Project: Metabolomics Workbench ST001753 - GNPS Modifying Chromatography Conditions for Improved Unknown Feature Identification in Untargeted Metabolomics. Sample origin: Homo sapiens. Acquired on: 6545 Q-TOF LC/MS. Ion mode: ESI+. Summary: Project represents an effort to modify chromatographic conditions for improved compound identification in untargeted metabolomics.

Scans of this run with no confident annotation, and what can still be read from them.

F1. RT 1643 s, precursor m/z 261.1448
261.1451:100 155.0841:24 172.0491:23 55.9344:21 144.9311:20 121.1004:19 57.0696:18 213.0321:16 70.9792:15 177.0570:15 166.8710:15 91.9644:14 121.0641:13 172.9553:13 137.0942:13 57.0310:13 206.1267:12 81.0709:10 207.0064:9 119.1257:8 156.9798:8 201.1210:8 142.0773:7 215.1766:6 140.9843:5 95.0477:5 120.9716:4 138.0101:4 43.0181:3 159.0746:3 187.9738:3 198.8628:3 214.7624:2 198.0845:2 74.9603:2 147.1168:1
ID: Low-mass fragments fit 147.1168 C11H15+, 121.1004 C9H13+, 57.0696 C4H9+, 43.0181 C2H3O+. Formula: undetermined. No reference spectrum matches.

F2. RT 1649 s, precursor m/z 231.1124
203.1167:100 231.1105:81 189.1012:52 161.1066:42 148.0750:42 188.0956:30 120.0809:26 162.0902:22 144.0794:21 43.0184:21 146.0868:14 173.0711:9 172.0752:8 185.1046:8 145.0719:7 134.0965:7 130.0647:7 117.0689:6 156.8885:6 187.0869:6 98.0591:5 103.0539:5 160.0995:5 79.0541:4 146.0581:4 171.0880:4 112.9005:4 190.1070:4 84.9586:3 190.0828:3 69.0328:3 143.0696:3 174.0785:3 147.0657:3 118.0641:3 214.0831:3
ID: Precursor loses CO to 203.1167, C2H2O to 189.1012. Tentative formulas, best first: C13H15N2O2+ (74% of fragment height). Assuming C13H15N2O2+: main product ions: 203.1167 C12H15N2O+, 189.1012 C11H13N2O+, 187.0869 C11H11N2O+, 173.0711 C10H9N2O+, 172.0752 C11H10NO+, 162.0902 C10H12NO+, 161.1066 C10H13N2+, 148.0750 C9H10NO+, 134.0965 C9H12N+, 130.0647 C9H8N+, 120.0809 C8H10N+, 117.0689 C9H9+, 103.0539 C8H7+, 98.0591 C5H8NO+, 79.0541 C6H7+, 43.0184 C2H3O+. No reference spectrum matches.

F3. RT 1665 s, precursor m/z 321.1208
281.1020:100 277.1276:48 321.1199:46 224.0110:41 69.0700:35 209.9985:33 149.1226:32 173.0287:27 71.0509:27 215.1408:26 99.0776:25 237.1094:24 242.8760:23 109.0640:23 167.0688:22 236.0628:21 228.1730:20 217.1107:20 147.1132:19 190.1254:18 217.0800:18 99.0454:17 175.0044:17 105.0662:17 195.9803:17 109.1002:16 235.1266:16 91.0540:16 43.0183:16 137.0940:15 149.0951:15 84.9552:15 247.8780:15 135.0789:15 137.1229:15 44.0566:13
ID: Low-mass fragments fit 109.1002 C8H13+, 91.0540 C7H7+, 69.0700 C5H9+, 43.0183 C2H3O+. Formula: undetermined. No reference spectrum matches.

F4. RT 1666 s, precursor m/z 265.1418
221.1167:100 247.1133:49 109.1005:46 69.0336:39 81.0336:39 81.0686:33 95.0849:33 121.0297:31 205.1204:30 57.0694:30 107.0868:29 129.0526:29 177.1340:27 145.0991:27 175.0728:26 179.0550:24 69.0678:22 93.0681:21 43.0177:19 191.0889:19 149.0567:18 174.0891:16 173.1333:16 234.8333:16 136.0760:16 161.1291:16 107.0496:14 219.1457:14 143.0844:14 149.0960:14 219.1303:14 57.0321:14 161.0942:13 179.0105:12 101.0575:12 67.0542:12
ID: Precursor loses C2H4O2 to 205.1204. Low-mass fragments fit 149.0960 C10H13O+, 143.0844 C11H11+, 109.1005 C8H13+, 95.0849 C7H11+, 81.0336 C5H5O+, 69.0336 C4H5O+, 67.0542 C5H7+, 57.0694 C4H9+, 43.0177 C2H3O+. Formula: undetermined. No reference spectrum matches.

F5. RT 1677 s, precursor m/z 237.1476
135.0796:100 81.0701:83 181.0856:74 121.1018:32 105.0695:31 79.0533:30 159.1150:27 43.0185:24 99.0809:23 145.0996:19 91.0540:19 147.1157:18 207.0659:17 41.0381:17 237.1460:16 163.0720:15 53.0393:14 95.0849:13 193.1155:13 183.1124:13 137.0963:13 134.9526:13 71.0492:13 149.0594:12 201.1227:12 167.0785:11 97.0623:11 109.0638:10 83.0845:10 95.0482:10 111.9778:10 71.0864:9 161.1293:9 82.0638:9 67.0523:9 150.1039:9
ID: Tentative composition C14H21O3+. (p = 0.78).
Assigned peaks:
m/z 41.0381 C3H5+
m/z 43.0185 C2H3O+
m/z 53.0393 C4H5+
m/z 71.0492 C4H7O+
m/z 71.0864 C5H11+
m/z 79.0533 C6H7+
m/z 81.0701 C6H9+
m/z 83.0845 C6H11+
m/z 91.0540 C7H7+
m/z 95.0482 C6H7O+
m/z 95.0849 C7H11+
m/z 99.0809 C6H11O+
m/z 105.0695 C8H9+
m/z 109.0638 C7H9O+
m/z 121.1018 C9H13+
m/z 135.0796 C9H11O+
m/z 137.0963 C9H13O+
m/z 147.1157 C11H15+ (C3H6O3 lost)
m/z 149.0594 C9H9O2+ (C5H12O lost)
m/z 181.0856 C10H13O3+ (C4H8 lost)
m/z 237.1460 C14H21O3+ (precursor)

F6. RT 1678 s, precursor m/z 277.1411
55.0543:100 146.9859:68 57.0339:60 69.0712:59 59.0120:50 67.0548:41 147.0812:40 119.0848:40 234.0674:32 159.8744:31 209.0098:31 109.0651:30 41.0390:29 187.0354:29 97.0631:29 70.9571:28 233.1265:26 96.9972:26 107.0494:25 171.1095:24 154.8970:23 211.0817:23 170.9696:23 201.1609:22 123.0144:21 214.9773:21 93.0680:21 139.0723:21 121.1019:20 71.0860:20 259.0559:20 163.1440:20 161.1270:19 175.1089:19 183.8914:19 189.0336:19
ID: Tentative composition C14H22NaO4+.

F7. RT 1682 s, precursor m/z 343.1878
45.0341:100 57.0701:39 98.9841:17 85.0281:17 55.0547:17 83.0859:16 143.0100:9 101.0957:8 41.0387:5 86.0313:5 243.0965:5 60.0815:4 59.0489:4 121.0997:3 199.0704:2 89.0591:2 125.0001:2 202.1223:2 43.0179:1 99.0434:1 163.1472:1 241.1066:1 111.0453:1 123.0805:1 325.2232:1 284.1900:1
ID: Tentatively 2-butoxyethyl bis(2-ethoxyethyl) phosphate, CCCCOCCOP(=O)(OCCOCC)OCCOCC or a related isomer (C14H31O7P, [M+H]+). (p = 0.52).
Ranked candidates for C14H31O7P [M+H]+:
bis(2-butoxyethyl) 2-hydroxyethyl phosphate, CCCCOCCOP(=O)(OCCO)OCCOCCCC: 0.30
CCCCOCCOCCOP(=O)(O)OCCOCCCC (in silico): 0.11
2-butoxyethyl bis(2-ethoxyethyl) phosphate, CCCCOCCOP(=O)(OCCOCC)OCCOCC: 0.03
none of these: 0.56
Assigned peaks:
m/z 41.0387 C3H5+
m/z 45.0341 C2H5O+
m/z 55.0547 C4H7+
m/z 57.0701 C4H9+
m/z 83.0859 C6H11+
m/z 85.0281 C4H5O2+
m/z 98.9841 H4O4P+
m/z 101.0957 C6H13O+
m/z 143.0100 C2H8O5P+

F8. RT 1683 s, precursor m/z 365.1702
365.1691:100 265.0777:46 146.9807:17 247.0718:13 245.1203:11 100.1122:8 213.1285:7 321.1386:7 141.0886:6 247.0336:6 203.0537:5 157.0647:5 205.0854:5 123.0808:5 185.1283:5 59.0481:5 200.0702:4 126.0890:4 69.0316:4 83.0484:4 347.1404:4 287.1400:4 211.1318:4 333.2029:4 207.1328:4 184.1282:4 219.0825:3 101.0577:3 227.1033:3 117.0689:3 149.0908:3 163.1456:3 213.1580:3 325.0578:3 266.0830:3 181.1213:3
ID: The ion is C14H31NaO7P+. Another ion of the same compound would help confirm this.
